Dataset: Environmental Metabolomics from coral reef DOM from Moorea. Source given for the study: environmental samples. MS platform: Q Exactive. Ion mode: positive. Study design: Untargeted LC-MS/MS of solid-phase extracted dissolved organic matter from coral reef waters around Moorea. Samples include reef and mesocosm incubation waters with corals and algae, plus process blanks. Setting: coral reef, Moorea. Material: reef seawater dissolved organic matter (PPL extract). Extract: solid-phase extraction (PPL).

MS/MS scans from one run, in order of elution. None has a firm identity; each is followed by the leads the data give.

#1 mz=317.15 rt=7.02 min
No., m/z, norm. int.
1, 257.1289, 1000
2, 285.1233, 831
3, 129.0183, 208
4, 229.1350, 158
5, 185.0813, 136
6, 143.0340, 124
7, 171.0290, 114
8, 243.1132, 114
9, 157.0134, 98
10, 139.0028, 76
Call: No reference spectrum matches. No formula scored well. By mass alone: 143.0340 C6H7O4+, 129.0183 C5H5O4+.

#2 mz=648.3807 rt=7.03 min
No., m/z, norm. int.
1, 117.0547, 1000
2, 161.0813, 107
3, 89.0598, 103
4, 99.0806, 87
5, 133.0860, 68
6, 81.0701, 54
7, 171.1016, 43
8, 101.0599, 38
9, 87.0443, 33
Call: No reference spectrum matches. No formula scored well. By mass alone: 161.0813 C7H13O4+, 133.0860 C6H13O3+, 117.0547 C5H9O3+, 99.0806 C6H11O+, 89.0598 C4H9O2+, 81.0701 C6H9+.

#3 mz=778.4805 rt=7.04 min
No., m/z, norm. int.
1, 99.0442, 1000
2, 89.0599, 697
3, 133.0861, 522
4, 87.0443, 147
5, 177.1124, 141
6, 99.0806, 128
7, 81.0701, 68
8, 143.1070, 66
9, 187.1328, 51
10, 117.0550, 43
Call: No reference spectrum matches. No formula scored well. By mass alone: 143.1070 C8H15O2+, 133.0861 C6H13O3+, 99.0806 C6H11O+, 99.0442 C5H7O2+, 89.0599 C4H9O2+, 87.0443 C4H7O2+, 81.0701 C6H9+. Commonly read as 133.0861 (polyethylene glycol unit), 89.0599 (polyethylene glycol unit), though other structures fit.

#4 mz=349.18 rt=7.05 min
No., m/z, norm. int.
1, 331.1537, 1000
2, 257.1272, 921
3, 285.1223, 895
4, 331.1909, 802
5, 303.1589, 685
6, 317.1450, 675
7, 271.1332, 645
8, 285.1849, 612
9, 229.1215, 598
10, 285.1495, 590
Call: Likely calcium adduct ion: CaC17H29N2O3+.

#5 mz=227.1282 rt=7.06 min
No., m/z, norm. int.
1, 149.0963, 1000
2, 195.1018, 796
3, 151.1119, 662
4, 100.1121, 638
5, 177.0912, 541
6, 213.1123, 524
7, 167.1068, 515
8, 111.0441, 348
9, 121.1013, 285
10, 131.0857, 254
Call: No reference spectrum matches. No formula scored well. By mass alone: 151.1119 C10H15O+, 149.0963 C10H13O+, 121.1013 C9H13+, 111.0441 C6H7O2+.

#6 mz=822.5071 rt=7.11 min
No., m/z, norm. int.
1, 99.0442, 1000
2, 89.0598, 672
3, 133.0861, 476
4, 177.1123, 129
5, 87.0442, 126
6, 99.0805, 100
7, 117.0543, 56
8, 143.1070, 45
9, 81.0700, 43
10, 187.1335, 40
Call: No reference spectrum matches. No formula scored well. By mass alone: 133.0861 C6H13O3+, 117.0543 C5H9O3+, 99.0805 C6H11O+, 99.0442 C5H7O2+, 89.0598 C4H9O2+, 87.0442 C4H7O2+. Commonly read as 133.0861 (polyethylene glycol unit), 89.0598 (polyethylene glycol unit), though other structures fit.

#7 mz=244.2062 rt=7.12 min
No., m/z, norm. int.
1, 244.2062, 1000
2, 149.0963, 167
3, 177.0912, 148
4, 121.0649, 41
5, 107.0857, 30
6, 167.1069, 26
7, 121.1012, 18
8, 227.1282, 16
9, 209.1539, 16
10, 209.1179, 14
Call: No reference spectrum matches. No formula scored well. By mass alone: 121.1012 C9H13+, 107.0857 C8H11+.

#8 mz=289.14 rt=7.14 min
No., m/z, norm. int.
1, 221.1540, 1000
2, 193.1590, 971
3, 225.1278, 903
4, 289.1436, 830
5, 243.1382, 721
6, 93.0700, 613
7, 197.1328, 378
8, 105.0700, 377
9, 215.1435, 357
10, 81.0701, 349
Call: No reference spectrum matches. No formula scored well. By mass alone: 105.0700 C8H9+, 93.0700 C7H9+, 81.0701 C6H9+.

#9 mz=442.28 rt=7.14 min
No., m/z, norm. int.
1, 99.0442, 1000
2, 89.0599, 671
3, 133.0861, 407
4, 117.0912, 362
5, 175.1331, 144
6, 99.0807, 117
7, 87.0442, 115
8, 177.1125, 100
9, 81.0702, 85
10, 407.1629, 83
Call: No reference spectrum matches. No formula scored well. By mass alone: 133.0861 C6H13O3+, 117.0912 C6H13O2+, 99.0807 C6H11O+, 99.0442 C5H7O2+, 89.0599 C4H9O2+, 87.0442 C4H7O2+, 81.0702 C6H9+. Commonly read as 133.0861 (polyethylene glycol unit), 89.0599 (polyethylene glycol unit), though other structures fit.

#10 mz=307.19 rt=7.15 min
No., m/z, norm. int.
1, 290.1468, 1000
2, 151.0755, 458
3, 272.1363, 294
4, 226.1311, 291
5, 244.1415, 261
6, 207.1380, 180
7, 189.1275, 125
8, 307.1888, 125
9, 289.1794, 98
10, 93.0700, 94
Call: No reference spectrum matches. No formula scored well. By mass alone: 93.0700 C7H9+.

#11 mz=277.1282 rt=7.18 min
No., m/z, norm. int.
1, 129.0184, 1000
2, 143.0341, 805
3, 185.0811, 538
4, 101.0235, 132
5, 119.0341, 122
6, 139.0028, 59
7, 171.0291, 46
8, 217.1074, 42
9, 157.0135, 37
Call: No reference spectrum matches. No formula scored well. By mass alone: 143.0341 C6H7O4+, 129.0184 C5H5O4+, 119.0341 C4H7O4+, 101.0235 C4H5O3+.

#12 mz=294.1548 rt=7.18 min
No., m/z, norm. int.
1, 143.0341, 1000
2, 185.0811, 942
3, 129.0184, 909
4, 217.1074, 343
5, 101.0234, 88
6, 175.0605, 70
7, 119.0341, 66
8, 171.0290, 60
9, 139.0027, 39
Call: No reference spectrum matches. No formula scored well. By mass alone: 119.0341 C4H7O4+, 101.0234 C4H5O3+.

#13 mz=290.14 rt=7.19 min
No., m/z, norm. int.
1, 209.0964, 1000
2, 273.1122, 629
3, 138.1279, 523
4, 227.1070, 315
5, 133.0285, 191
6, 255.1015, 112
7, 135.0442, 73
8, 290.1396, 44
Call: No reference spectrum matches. No formula scored well. By mass alone: 138.1279 C9H16N+.

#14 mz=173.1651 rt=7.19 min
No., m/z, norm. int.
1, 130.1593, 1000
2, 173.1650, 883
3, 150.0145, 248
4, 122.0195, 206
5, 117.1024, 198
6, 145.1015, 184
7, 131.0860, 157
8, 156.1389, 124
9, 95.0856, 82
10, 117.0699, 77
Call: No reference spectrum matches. No formula scored well. By mass alone: 156.1389 C9H18NO+, 130.1593 C8H20N+, 117.1024 C5H13N2O+.

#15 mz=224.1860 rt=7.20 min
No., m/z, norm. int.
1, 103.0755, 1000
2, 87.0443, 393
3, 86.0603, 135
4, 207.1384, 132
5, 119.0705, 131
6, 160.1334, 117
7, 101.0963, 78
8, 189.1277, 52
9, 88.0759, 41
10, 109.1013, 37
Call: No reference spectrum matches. No formula scored well.
